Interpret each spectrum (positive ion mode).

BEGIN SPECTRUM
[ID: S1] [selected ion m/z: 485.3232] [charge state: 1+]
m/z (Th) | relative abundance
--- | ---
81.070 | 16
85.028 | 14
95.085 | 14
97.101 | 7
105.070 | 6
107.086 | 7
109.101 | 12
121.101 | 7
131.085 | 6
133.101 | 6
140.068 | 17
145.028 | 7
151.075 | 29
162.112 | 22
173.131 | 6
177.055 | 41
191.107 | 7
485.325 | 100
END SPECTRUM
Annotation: By mass alone: 133.101 C10H13+, 131.085 C10H11+, 121.101 C9H13+, 109.101 C8H13+, 107.086 C8H11+, 105.070 C8H9+, 97.101 C7H13+, 95.085 C7H11+, 85.028 C4H5O2+, 81.070 C6H9+. Retention 4.5 min.

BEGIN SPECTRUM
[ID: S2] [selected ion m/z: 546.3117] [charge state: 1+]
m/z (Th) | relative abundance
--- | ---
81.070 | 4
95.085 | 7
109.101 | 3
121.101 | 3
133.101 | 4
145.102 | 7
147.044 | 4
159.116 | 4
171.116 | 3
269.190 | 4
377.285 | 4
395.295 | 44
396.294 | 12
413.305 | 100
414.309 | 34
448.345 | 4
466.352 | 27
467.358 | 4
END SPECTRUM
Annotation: Ion formula probably C27H48NO8S+. This scan alone may not settle the call. Retention 4.5 min.

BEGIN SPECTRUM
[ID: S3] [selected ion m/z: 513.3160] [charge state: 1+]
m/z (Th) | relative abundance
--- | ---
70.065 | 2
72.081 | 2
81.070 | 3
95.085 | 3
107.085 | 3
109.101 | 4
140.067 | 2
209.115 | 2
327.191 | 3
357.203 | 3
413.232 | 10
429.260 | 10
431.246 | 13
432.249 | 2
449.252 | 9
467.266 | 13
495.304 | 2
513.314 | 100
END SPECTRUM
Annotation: Mass differences fit H2O to 495.304. By mass alone: 109.101 C8H13+, 107.085 C8H11+, 95.085 C7H11+, 81.070 C6H9+, 72.081 C4H10N+, 70.065 C4H8N+. Retention 4.6 min.

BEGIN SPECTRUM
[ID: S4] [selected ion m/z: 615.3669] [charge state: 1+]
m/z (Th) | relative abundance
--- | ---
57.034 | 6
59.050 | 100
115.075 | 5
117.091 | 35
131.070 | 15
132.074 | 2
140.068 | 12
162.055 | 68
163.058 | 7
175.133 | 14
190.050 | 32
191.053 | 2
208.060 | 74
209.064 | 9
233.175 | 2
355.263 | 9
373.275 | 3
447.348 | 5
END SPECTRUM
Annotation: By mass alone: 59.050 C3H7O+, 57.034 C3H5O+. Retention 4.6 min.

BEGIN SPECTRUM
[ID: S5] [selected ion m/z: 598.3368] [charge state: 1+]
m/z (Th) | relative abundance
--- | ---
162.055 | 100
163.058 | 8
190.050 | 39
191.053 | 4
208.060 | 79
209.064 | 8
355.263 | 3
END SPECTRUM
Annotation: Tentative formulas, best first: C31H52NO8S+ 0.12. Retention 4.7 min.

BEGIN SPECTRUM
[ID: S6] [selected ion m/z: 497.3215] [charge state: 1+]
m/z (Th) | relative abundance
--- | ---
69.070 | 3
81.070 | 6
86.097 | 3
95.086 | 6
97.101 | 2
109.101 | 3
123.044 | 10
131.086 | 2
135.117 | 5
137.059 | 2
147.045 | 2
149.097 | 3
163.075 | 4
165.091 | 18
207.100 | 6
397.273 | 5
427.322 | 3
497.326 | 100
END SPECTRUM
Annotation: By mass alone: 149.097 C10H13O+, 135.117 C10H15+, 131.086 C10H11+, 109.101 C8H13+, 97.101 C7H13+, 95.086 C7H11+, 86.097 C5H12N+, 81.070 C6H9+, 69.070 C5H9+. Retention 4.7 min.

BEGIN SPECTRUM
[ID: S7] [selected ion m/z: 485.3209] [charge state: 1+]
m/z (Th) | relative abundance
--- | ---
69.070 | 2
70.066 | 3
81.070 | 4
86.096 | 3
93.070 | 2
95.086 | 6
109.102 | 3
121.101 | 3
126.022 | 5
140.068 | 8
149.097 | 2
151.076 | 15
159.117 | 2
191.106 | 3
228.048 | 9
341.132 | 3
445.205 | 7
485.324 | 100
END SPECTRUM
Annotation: By mass alone: 159.117 C12H15+, 121.101 C9H13+, 109.102 C8H13+, 95.086 C7H11+, 93.070 C7H9+, 86.096 C5H12N+, 81.070 C6H9+, 70.066 C4H8N+, 69.070 C5H9+. Retention 4.7 min.

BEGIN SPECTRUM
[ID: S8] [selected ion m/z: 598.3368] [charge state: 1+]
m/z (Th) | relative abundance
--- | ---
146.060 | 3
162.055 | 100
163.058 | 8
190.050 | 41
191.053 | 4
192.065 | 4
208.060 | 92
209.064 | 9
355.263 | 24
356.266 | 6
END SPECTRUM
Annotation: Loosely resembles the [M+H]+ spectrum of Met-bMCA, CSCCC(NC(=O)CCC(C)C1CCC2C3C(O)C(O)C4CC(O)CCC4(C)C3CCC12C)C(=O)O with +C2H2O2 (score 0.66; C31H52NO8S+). Retention 4.9 min.

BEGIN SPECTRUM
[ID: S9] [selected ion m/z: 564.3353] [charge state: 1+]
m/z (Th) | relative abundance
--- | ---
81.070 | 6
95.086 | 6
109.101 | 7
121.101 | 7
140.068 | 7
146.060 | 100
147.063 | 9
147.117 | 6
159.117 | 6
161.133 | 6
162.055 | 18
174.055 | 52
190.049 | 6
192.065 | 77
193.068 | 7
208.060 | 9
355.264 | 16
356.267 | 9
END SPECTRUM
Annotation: Ion formula probably C34H46NO6+. This scan alone may not settle the call. Confidence 0.69. Retention 4.9 min.
Possible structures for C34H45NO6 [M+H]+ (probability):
  CC(CCC(=O)O)C1CCC2C3C(=O)CC4CC(OC(=O)CC5C(=O)Nc6ccccc65)CCC4(C)C3CCC12C (in silico): 9%
  CC(CCC(=O)O)C1CCC2C3CCC4CC(OC(=O)CC5C(=O)Nc6ccccc65)CCC4(C)C3CC(=O)C12C (in silico): 3%
  not listed: 88%
Peak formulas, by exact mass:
  81.070: C6H9+
  95.086: C7H11+
  109.101: C8H13+
  121.101: C9H13+
  146.060: C9H8NO+
  147.117: C11H15+
  159.117: C12H15+
  161.133: C12H17+
  162.055: C9H8NO2+
  174.055: C10H8NO2+
  190.049: C10H8NO3+
  192.065: C10H10NO3+
  208.060: C10H10NO4+
  355.264: C24H35O2+

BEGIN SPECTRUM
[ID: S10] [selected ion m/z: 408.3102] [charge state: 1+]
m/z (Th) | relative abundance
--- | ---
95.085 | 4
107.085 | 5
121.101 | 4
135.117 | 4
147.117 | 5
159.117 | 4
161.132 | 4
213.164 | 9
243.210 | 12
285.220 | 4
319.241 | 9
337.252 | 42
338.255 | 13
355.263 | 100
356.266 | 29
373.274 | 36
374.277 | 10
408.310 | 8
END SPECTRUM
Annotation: [M+NH4]+ of C24H38O4; a weak lead is 7alpha-hydroxy-3-oxo-5beta-cholan-24-oate, CC(CCC(=O)O)C1CCC2C3C(O)CC4CC(=O)CCC4(C)C3CCC12C or something close to it. Confidence 0.67. Retention 5.0 min.
Possible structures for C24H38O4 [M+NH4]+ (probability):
  Apocholic acid, CC(CCC(=O)O)C1CCC2=C3CCC4CC(O)CCC4(C)C3CC(O)C21C: 30%
  7alpha-hydroxy-3-oxo-5beta-cholan-24-oate, CC(CCC(=O)O)C1CCC2C3C(O)CC4CC(=O)CCC4(C)C3CCC12C: 12%
  not listed: 58%
Peak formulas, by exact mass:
  107.085: C8H11+
  121.101: C9H13+
  135.117: C10H15+
  147.117: C11H15+
  159.117: C12H15+
  161.132: C12H17+
  213.164: C16H21+
  243.210: C18H27+
  319.241: C24H31+ loss of H11NO4
  337.252: C24H33O+ loss of H9NO3
  355.263: C24H35O2+ loss of 2 H2O + NH3
  373.274: C24H37O3+ loss of H2O + NH3
  408.310: C24H42NO4+ (precursor)

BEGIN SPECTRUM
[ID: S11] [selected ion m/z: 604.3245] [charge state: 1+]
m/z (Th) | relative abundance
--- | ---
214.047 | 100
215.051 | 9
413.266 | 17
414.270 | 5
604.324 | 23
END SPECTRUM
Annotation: Ion formula probably C34H47NNaO7+. Confidence 0.64. Retention 5.0 min.
Possible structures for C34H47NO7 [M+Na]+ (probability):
  CC(CCC(=O)O)C1CCC2C3C(O)CC4CC(OC(=O)CC5C(=O)Nc6ccccc65)CCC4(C)C3CC(O)C12C (in silico): 23%
  not listed: 77%
Peak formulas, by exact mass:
  214.047: C10H9NNaO3+
  604.324: C34H47NNaO7+ (precursor)

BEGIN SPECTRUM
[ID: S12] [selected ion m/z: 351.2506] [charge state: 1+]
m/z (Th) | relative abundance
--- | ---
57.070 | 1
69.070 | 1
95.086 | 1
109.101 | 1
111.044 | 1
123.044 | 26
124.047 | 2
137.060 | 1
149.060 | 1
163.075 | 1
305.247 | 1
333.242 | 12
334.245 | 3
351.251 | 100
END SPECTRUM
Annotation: Ion formula probably C21H35O4+. This scan alone may not settle the call. Confidence 0.77. Retention 5.2 min.
Peak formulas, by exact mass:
  123.044: C7H7O2+
  333.242: C21H33O3+ loss of H2O
  351.251: C21H35O4+ (precursor)

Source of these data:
Species: Mus musculus
Instrument: Q Exactive
Study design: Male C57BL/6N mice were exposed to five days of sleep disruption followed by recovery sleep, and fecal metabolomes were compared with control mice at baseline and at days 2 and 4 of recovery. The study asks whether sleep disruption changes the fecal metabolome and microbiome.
Strain: C57BL/6N
Material: feces
Method: C18 UHPLC, Q Exactive, positive mode
Title: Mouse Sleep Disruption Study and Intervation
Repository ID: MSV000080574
